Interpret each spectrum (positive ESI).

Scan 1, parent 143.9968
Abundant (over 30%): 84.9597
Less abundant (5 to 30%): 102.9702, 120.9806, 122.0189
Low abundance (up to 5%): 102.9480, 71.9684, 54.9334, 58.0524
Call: Likely inorganic or metal-containing ion. Eluted at 8 s.

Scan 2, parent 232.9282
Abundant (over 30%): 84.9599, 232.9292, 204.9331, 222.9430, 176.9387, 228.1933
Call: Likely inorganic or metal-containing ion. Eluted at 8 s.

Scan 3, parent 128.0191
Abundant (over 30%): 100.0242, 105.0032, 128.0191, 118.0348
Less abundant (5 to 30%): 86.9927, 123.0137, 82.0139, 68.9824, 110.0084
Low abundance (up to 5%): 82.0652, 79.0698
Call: Probably not a sample metabolite as such: magnesium adduct ion, MgC3H6NO3+. Eluted at 14 s.

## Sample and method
Source given for the study: environmental samples
Instrument: Q Exactive
Study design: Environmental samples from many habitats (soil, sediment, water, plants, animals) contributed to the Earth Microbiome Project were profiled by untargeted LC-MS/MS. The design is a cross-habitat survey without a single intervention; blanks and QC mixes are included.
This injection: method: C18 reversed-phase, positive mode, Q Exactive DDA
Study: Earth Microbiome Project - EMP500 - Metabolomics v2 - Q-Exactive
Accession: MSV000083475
